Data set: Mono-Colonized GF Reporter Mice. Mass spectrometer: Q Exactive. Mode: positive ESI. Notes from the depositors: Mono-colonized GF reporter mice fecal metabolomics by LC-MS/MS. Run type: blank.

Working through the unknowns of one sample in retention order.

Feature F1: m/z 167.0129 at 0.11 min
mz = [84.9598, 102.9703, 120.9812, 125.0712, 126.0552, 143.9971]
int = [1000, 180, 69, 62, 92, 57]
Reads as calcium adduct ion (CaC5H7N2O2+).

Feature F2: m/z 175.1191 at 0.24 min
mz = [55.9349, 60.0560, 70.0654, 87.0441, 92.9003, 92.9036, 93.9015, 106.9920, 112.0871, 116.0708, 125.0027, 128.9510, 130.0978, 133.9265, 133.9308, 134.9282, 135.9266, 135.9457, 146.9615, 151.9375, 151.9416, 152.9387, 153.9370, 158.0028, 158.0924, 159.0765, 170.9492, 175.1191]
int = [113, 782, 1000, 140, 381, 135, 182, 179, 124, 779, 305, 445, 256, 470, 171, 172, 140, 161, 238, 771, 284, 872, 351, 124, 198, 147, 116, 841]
Ion C6H15N4O2+, likely [M+H]+ of C6H14N4O2; structure open. Much of the strong signal is not assigned to this ion.

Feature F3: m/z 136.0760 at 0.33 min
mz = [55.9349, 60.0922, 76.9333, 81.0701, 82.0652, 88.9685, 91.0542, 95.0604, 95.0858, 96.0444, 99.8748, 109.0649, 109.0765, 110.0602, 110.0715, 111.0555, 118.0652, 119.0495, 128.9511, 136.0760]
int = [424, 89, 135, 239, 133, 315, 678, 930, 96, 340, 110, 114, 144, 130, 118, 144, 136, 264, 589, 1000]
The ion is C8H10NO+. This scan alone may not settle the call.

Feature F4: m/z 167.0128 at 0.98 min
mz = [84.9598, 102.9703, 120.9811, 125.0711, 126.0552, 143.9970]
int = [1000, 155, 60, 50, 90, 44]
Reads as calcium adduct ion (CaC5H7N2O2+).

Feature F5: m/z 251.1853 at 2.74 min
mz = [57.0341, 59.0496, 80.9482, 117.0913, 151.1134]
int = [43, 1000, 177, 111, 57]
[M+H]+ of C12H26O5; best candidate, uncertain: Tetrapropylene glycol, CC(O)COC(C)COC(C)COC(C)CO. Likely class: Organooxygen compounds.
Fragment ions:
  57.0341 C3H5O+ loss of C9H22O4
  59.0496 C3H7O+ loss of C9H20O4
  117.0913 C6H13O2+ loss of C6H14O3
Ranked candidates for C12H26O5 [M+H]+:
  Tetrapropylene glycol, CC(O)COC(C)COC(C)COC(C)CO 0.51
  CC(O)COC(C)COCC(C)OCC(C)O 0.06
  1-[2-[2-(2-hydroxypropoxy)propoxy]propoxy]propan-2-ol, CC(O)COCC(C)OCC(C)OCC(C)O 0.05
  CC(O)COCC(C)OC(C)COCC(C)O 0.05
  3-[3-[3-(3-hydroxypropoxy)propoxy]propoxy]propan-1-ol, OCCCOCCCOCCCOCCCO 0.05
  something else 0.28

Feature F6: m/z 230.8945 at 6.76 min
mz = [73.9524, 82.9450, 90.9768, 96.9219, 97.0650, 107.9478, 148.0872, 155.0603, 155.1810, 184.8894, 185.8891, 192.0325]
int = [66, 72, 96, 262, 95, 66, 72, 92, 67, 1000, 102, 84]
Reads as inorganic or metal-containing ion.
